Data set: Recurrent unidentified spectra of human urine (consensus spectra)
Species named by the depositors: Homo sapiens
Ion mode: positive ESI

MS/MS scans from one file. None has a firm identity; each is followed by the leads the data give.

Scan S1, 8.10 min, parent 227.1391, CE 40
198.091 100
149.107 54 C9H13N2+ (C2H6O3 lost)
163.123 45 C10H15N2+ (CH2O2 + H2O lost)
212.071 30
191.118 29 C11H15N2O+ (2 H2O lost)
155.027 28
86.097 25 C5H12N+
181.043 24
137.107 22 C8H13N2+ (C3H6O3 lost)
84.045 20 C4H6NO+
Which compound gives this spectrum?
Best ion formula, uncertain: C11H19N2O3+. Confidence 0.54.

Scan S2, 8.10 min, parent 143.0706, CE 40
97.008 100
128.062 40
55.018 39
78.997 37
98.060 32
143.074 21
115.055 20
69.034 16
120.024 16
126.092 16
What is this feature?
Best ion formula, uncertain: C7H11O3+. Some main peaks are unassigned, so the spectrum may be mixed.

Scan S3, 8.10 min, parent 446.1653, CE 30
235.096 100 C13H15O4+
177.054 78 C10H9O3+
195.065 32 C10H11O4+
175.075 26 C11H11O2+
105.033 15 C7H5O+
271.115 10
85.028 9 C4H5O2+
270.112 8 C16H16NO3+
127.039 8 C6H7O3+
236.022 8
Annotation?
Ion C19H28NO11+, likely [M+NH4]+ of C19H24O11; structure open. A better scan would help confirm this. Confidence 0.89.

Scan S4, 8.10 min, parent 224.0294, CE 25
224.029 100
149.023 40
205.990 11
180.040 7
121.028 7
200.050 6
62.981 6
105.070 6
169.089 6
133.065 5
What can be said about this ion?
Precursor loses CO2 to 180.040. Formula: undetermined. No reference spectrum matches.

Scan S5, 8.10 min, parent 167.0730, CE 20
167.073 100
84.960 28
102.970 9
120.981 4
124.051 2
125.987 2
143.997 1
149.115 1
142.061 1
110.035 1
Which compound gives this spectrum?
Reads as calcium adduct ion (CaC6H13N3+). Confidence 0.52.

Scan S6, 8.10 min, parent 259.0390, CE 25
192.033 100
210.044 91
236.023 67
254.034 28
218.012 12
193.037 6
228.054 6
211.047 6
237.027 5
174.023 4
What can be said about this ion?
Reads as metal adduct ion. Confidence 0.66.

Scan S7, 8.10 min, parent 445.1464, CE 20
445.146 100 C22H26ClN4O2S+ (precursor)
280.121 24 C14H19ClN3O+
430.123 4 C21H23ClN4O2S+•
263.095 2 C14H16ClN2O+
191.064 2 C10H11N2S+
166.032 2 C8H8NOS+
427.135 1 C22H24ClN4OS+ (H2O lost)
209.075 1 C10H13N2OS+
402.104 1
359.029 1
Annotation?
Ion C22H26ClN4O2S+, likely [M+H]+ of C22H25ClN4O2S; structure open. Class: Indoles and derivatives. Confidence 0.81.
Structure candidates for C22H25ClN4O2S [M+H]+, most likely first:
- CSc1cccc(O)c1C(=N)N1CCN(CCc2cc3c(cc2Cl)NC(=O)C3)CC1 (in silico): 13%
- CSc1c(O)cccc1C(=N)N1CCN(CCc2cc3c(cc2Cl)NC(=O)C3)CC1 (in silico): 7%
- other: 80%

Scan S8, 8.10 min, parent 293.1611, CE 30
147.044 100 C9H7O2+
275.151 15 C14H19N4O2+ (H2O lost)
293.161 13 C14H21N4O3+ (precursor)
129.114 12 C5H13N4+
112.087 8 C5H10N3+
216.102 8 C13H14NO2+ (CH7N3O lost)
70.065 7 C4H8N+
147.124 5 C5H15N4O+
248.036 5
113.071 5 C5H9N2O+
What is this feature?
Tentatively N=C(N)NCC(O)CCNC(=O)C=Cc1ccc(O)cc1 or a related isomer (C14H20N4O3, [M+H]+). Confidence 0.51.
Structure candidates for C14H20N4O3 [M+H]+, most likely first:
- N=C(N)NCC(O)CCNC(=O)C=Cc1ccc(O)cc1: 34%
- NC(N)=NCCC(O)CNC(=O)C=Cc1ccc(O)cc1: 16%
- other: 50%

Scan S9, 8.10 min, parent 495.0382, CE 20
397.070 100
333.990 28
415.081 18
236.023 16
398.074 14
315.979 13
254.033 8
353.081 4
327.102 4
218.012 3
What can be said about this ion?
Precursor loses SO3 to 415.081. Candidate ion formulas, none certain: C16H19N2O12S2+ 0.10. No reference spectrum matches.

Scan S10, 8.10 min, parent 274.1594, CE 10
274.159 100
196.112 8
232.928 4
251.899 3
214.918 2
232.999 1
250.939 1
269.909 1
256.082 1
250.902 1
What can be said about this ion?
Ion C20H20N+, likely [M+H]+ of C20H19N; structure open.

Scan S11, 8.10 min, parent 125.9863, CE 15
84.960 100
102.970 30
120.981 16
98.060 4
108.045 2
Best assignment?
Reads as calcium adduct ion (CaC3H4NO2+). Confidence 0.65.

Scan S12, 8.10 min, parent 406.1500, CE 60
230.118 100 C14H16NO2+
202.086 4 C12H12NO2+
What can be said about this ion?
Best ion formula, uncertain: C20H24NO8+. Confidence 0.57.

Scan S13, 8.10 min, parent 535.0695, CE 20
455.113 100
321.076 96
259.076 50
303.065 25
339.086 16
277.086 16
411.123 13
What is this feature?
Precursor loses SO3 to 455.113. Candidate ion formulas, none certain: C19H23N2O12S2+ 0.51; C27H19O10S+ 0.48. If right, neutral C19H22N2O12S2, [M+H]+. Under C19H23N2O12S2+: fragment formulas: 455.113 C19H23N2O9S+, 411.123 C18H23N2O7S+, 339.086 C11H19N2O8S+, 321.076 C11H17N2O7S+, 303.065 C11H15N2O6S+. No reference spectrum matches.

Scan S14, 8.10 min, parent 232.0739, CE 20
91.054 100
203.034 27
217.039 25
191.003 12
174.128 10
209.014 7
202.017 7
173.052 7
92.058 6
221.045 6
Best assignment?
Precursor loses C2H8NO4P to 91.054. Low-mass fragments fit 91.054 C7H7+. Often a marker: 91.054 (benzyl or tropylium); isomers are possible. Formula: undetermined. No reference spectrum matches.

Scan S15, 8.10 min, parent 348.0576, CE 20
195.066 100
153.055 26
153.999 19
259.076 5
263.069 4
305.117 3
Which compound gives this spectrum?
Low-mass fragments fit 153.055 C8H9O3+. Candidate ion formulas, none certain: C13H18NO6S2+ 0.34. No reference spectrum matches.

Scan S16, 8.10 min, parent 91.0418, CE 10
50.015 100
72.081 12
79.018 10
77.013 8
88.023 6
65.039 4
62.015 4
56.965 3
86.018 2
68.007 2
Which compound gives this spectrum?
Formula: undetermined. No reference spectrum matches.

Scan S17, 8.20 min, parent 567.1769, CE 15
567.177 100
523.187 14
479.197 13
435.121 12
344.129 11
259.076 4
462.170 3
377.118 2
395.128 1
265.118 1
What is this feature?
Precursor loses CO2 to 523.187. Candidate ion formulas, none certain: C24H31N4O10S+ 0.32. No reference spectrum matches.

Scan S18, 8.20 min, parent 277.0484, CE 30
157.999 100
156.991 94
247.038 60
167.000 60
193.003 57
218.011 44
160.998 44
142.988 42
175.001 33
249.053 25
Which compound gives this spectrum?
Precursor loses CO to 249.053, CH2O to 247.038. Formula: undetermined. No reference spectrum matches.

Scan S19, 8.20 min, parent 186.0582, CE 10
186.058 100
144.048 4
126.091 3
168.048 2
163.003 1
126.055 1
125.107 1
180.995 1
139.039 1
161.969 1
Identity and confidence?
Precursor loses H2O to 168.048, C2H2O to 144.048. Candidate ion formulas, none certain: C8H12NO2S+ 0.75. If right, neutral C8H11NO2S, [M+H]+. Under C8H12NO2S+: peaks explained: 168.048 C8H10NOS+, 144.048 C6H10NOS+, 126.091 C7H12NO+, 126.055 C6H8NO2+. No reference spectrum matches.

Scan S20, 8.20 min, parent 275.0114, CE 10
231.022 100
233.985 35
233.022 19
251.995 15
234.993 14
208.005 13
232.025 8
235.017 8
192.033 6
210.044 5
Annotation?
Precursor loses CO2 to 231.022. Formula: undetermined. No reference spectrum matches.

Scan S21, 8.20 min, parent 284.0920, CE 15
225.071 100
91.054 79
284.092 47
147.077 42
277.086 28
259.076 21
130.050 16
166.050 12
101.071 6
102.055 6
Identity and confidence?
Low-mass fragments fit 147.077 C5H11N2O3+, 130.050 C5H8NO3+, 102.055 C4H8NO2+, 101.071 C4H9N2O+, 91.054 C7H7+. Often a marker: 91.054 (benzyl or tropylium); isomers are possible. Formula: undetermined. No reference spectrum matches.

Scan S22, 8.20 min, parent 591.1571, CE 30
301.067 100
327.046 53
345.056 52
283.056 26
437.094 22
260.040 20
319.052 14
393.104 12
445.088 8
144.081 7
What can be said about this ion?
Low-mass fragments fit 144.081 C10H10N+. Formula: undetermined. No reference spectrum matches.

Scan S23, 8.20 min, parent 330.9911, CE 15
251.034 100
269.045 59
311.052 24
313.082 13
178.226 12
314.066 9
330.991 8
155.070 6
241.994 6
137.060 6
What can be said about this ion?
Best ion formula, uncertain: C15H7O7S+.

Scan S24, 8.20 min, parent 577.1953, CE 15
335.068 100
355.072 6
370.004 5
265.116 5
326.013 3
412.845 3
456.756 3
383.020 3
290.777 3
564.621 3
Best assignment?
Candidate ion formulas, none certain: C32H30N2NaO7+ 0.11. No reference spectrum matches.

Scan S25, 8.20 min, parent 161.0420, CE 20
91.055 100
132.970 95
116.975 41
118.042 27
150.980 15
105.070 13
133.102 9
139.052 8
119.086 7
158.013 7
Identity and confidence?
Formula: undetermined. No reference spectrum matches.

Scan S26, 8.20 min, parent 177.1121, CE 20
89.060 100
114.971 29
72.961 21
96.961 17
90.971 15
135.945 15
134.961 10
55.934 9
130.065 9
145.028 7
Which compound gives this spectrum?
Best ion formula, uncertain: C8H17O4+.

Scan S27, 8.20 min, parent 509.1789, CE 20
277.048 100 C15H10NaO4+
321.038 39 C16H10NaO6+
295.059 13 C15H12NaO5+
509.173 11 C26H30NaO9+ (precursor)
491.128 3
114.066 2
What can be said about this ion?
Best ion formula, uncertain: C26H30NaO9+. Confidence 0.77.

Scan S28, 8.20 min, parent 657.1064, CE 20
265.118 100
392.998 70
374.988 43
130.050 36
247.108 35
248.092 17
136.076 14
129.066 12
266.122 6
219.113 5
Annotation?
Low-mass fragments fit 136.076 C8H10NO+, 130.050 C5H8NO3+, 129.066 C5H9N2O2+. Formula: undetermined. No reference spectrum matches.

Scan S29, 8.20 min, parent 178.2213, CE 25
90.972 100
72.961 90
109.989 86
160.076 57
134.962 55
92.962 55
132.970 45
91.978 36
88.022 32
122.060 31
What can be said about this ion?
Formula: undetermined. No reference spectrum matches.

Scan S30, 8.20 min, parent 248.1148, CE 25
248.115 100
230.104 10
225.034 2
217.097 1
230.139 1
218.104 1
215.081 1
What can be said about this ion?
Precursor loses H2O to 230.104, CH2O to 218.104. Formula: undetermined. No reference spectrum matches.
